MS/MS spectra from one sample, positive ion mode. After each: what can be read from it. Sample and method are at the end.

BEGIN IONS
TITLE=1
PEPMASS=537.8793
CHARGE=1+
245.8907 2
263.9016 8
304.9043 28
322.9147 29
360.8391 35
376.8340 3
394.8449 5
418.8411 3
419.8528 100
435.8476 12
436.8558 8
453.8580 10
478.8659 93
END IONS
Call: Reads as inorganic or metal-containing ion. Estimated probability 0.80. RT = 402 s

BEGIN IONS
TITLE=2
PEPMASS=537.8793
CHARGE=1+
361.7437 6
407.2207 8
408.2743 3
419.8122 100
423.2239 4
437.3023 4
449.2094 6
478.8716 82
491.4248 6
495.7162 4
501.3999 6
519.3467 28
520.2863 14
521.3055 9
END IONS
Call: Reads as inorganic or metal-containing ion. This scan alone may not settle the call. Estimated probability 0.78. RT = 403 s

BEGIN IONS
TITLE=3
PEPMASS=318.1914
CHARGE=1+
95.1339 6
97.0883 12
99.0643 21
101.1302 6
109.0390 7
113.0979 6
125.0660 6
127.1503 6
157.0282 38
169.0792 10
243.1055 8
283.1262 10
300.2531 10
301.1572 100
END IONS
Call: Composition C15H28NO6+; not identified further. This scan alone may not settle the call. Some main peaks are unassigned, so the spectrum may be mixed. RT = 404 s

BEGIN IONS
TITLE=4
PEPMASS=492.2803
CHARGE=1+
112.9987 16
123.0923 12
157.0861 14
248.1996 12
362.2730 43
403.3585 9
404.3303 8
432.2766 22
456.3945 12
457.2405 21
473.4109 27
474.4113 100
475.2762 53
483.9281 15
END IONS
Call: Composition C23H42NO10+; not identified further. This scan alone may not settle the call. RT = 405 s

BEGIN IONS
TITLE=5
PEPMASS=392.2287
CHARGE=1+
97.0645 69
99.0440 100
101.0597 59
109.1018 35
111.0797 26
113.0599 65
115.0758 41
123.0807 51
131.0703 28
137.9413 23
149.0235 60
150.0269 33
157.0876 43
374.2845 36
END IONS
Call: Fragments with one fitting formula: 131.0703 C6H11O3+, 123.0807 C8H11O+, 115.0758 C6H11O2+, 113.0599 C6H9O2+, 101.0597 C5H9O2+, 99.0440 C5H7O2+, 97.0645 C6H9O+. RT = 406 s

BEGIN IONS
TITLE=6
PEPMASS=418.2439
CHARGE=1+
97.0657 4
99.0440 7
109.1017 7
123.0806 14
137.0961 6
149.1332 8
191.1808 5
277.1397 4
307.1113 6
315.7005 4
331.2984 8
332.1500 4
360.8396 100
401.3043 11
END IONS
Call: Fragments with one fitting formula: 137.0961 C9H13O+, 123.0806 C8H11O+, 99.0440 C5H7O2+. RT = 407 s

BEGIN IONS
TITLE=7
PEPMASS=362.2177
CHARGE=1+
95.0853 22 C7H11+
97.0646 97 C6H9O+
99.0439 100 C5H7O2+
101.0595 25 C5H9O2+
109.1019 24 C8H13+
111.0810 30 C7H11O+
113.0594 60 C6H9O2+
115.0754 30 C6H11O2+
121.1021 15 C9H13+
123.0804 49 C8H11O+
123.1165 16 C9H15+
131.0713 23 C6H11O3+
132.1386 15
137.0966 16 C9H13O+
END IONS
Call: Likely formula C17H28O7 ([M+NH4]+, ion C17H32NO7+). Estimated probability 0.79. RT = 411 s

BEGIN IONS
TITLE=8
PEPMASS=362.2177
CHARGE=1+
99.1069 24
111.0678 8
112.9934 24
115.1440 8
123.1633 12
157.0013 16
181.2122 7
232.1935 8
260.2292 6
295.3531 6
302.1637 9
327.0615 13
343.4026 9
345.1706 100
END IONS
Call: Composition C17H32NO7+; not identified further. This scan alone may not settle the call. RT = 411 s

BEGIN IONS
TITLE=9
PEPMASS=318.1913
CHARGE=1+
95.0851 7 C7H11+
97.0646 39 C6H9O+
99.0439 100 C5H7O2+
101.0598 14 C5H9O2+
109.0653 5 C7H9O+
109.1004 4 C8H13+
113.0598 11 C6H9O2+
115.0753 35 C6H11O2+
123.0806 9 C8H11O+
125.0595 8 C7H9O2+
141.0907 5 C8H13O2+
157.0861 37 C8H13O3+
169.0857 8 C9H13O3+
276.8185 4
END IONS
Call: Likely formula C15H24O6 ([M+NH4]+, ion C15H28NO6+). Estimated probability 0.87. RT = 414 s.
Chance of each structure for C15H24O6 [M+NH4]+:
  CC=COC1C(C2COC(C)(C)O2)OC2OC(C)(C)OC21, p=0.11
  something else, p=0.89

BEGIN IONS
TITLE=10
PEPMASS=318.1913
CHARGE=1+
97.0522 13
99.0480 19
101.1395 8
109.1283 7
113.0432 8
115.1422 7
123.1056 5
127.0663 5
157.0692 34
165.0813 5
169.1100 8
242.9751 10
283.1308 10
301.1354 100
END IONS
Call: Composition C15H28NO6+; not identified further. This scan alone may not settle the call. Some main peaks are unassigned, so the spectrum may be mixed. RT = 415 s

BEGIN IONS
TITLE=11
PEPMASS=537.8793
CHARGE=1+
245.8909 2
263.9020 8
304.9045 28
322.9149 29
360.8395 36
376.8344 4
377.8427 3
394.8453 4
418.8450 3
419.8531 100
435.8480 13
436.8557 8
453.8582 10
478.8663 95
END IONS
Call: Reads as inorganic or metal-containing ion. Estimated probability 0.80. RT = 415 s

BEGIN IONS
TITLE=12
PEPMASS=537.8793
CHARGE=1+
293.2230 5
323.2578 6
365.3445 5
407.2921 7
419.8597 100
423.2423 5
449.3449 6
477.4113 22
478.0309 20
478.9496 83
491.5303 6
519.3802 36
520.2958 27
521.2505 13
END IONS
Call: Reads as inorganic or metal-containing ion. This scan alone may not settle the call. Estimated probability 0.78. RT = 415 s

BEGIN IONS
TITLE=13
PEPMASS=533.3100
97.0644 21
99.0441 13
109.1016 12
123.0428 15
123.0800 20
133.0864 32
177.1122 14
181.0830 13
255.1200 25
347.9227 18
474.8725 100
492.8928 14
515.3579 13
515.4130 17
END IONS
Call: Tentative composition C30H45O8+. This scan alone may not settle the call. RT = 418 s

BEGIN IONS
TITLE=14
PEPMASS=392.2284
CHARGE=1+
97.0646 100 C6H9O+
99.0436 78 C5H7O2+
101.0595 36 C5H9O2+
109.1014 30 C8H13+
111.0797 30 C7H11O+
113.0600 70 C6H9O2+
115.0752 52 C6H11O2+
123.0802 69 C8H11O+
127.0750 30 C7H11O2+
131.0704 36 C6H11O3+
137.0969 33 C9H13O+
141.0904 30 C8H13O2+
149.0236 68 C8H5O3+
374.3014 41
END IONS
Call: Tentative composition C18H34NO8+. Estimated probability 0.64. RT = 421 s

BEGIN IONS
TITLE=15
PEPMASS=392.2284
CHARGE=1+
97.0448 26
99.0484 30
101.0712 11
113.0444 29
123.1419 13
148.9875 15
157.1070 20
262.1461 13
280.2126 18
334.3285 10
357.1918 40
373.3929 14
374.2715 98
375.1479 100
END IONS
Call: Tentative composition C18H34NO8+. This scan alone may not settle the call. RT = 422 s

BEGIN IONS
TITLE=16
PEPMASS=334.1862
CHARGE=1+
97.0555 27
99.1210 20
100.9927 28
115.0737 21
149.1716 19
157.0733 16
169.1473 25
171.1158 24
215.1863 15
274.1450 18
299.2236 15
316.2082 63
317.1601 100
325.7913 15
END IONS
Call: Composition C15H28NO7+; not identified further. This scan alone may not settle the call. RT = 424 s

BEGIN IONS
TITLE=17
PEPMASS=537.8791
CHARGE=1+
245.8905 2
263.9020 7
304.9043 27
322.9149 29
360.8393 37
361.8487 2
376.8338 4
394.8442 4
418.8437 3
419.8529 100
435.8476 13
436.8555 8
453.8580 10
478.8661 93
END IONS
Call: Reads as inorganic or metal-containing ion. Estimated probability 0.80. RT = 424 s

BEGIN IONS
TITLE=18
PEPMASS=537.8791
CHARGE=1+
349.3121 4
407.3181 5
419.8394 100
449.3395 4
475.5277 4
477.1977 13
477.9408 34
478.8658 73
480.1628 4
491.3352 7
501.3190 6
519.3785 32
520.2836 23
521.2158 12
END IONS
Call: Reads as inorganic or metal-containing ion. This scan alone may not settle the call. Estimated probability 0.78. RT = 425 s

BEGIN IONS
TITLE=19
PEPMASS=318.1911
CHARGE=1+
95.0854 5 C7H11+
97.0646 37 C6H9O+
99.0439 100 C5H7O2+
101.0596 16 C5H9O2+
113.0594 12 C6H9O2+
115.0752 40 C6H11O2+
123.0806 8 C8H11O+
125.0596 7 C7H9O2+
137.0968 6 C9H13O+
141.0905 7 C8H13O2+
145.0497 6 C6H9O4+
157.0858 37 C8H13O3+
169.0857 6 C9H13O3+
203.0930 5
END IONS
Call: Likely formula C15H24O6 ([M+NH4]+, ion C15H28NO6+). Estimated probability 0.88. RT = 426 s.
Chance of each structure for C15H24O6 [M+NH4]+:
  CC=COC1C(C2COC(C)(C)O2)OC2OC(C)(C)OC21, p=0.11
  something else, p=0.89

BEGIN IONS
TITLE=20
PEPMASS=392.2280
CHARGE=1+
95.0850 26 C7H11+
97.0645 100 C6H9O+
99.0437 100 C5H7O2+
101.0596 33 C5H9O2+
113.0595 86 C6H9O2+
115.0753 56 C6H11O2+
123.0798 50 C8H11O+
123.1163 37 C9H15+
127.0766 27
131.0715 27
141.0909 36 C8H13O2+
149.0235 62 C8H5O3+
169.0861 28 C9H13O3+
207.2178 27
END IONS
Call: Tentative composition C18H34NO8+. This scan alone may not settle the call. Estimated probability 0.77. RT = 430 s

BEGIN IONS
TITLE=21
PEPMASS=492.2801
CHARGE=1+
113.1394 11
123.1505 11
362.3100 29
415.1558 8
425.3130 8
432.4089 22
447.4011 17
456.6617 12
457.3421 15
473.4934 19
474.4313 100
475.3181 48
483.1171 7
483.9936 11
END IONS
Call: Composition C23H42NO10+; not identified further. This scan alone may not settle the call. RT = 431 s

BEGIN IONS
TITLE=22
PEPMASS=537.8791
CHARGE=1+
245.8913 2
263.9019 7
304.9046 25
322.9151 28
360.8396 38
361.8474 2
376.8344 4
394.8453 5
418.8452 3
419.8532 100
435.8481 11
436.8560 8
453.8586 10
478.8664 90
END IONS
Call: Reads as inorganic or metal-containing ion. Estimated probability 0.80. RT = 435 s

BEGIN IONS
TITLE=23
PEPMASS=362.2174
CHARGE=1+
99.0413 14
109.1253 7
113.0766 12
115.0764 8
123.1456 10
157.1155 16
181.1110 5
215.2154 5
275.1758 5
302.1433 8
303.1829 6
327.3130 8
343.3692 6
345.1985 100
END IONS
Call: Composition C17H32NO7+; not identified further. This scan alone may not settle the call. RT = 436 s

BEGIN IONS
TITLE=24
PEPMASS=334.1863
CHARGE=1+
95.0861 27 C7H11+
97.0646 100 C6H9O+
99.0437 45 C5H7O2+
101.0595 68 C5H9O2+
109.0643 35 C7H9O+
113.0595 33 C6H9O2+
115.0753 31 C6H11O2+
123.0804 39 C8H11O+
131.0719 25
152.9815 25
169.0857 47 C9H13O3+
225.2583 23
241.2709 25
316.1890 37
END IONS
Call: Likely formula C15H24O7 ([M+NH4]+, ion C15H28NO7+). This scan alone may not settle the call. Estimated probability 0.75. RT = 436 s

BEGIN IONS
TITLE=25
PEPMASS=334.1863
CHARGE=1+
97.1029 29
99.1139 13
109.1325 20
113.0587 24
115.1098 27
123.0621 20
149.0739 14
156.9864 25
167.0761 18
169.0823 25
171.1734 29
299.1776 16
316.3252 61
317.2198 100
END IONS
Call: Tentative composition C15H28NO7+. This scan alone may not settle the call. RT = 436 s

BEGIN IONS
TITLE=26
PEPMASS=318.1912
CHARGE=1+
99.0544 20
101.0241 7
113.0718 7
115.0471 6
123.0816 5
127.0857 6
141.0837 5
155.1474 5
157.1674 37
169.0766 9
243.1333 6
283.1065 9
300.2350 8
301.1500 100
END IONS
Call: Composition C15H28NO6+; not identified further. This scan alone may not settle the call. RT = 438 s

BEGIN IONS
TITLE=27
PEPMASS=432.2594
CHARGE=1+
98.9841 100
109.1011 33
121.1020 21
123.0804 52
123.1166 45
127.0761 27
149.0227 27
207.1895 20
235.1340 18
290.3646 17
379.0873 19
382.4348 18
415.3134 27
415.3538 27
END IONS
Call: Fragments with one fitting formula: 123.1166 C9H15+, 123.0804 C8H11O+, 109.1011 C8H13+. RT = 440 s

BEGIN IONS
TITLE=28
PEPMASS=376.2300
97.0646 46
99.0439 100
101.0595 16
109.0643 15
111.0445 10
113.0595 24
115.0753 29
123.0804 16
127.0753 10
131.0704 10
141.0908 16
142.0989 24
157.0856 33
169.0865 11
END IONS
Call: Ranked ion formulas (unconfirmed): C16H35NNaO7+ (76% of fragment height). Top candidate: [M+Na]+ of C16H35NO7. Under C16H35NNaO7+: main product ions: 169.0865 C9H13O3+, 157.0856 C8H13O3+, 141.0908 C8H13O2+, 131.0704 C6H11O3+, 127.0753 C7H11O2+, 123.0804 C8H11O+, 115.0753 C6H11O2+, 113.0595 C6H9O2+, 111.0445 C6H7O2+, 109.0643 C7H9O+, 101.0595 C5H9O2+, 99.0439 C5H7O2+, 97.0646 C6H9O+. RT = 443 s

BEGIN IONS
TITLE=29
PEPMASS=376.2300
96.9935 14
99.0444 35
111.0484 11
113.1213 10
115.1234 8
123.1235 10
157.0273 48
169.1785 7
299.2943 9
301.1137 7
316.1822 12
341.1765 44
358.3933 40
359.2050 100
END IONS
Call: Neutral losses: NH3 to 359.2050. Fragments with one fitting formula: 115.1234 C6H15N2+, 99.0444 C5H7O2+. RT = 444 s

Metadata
MS platform: LTQ Velos ETD
Study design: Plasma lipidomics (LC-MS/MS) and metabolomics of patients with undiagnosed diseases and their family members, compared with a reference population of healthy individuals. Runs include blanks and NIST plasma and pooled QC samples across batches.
This injection: method: LC-MS/MS lipidomics, positive mode; run type: blank
Dataset: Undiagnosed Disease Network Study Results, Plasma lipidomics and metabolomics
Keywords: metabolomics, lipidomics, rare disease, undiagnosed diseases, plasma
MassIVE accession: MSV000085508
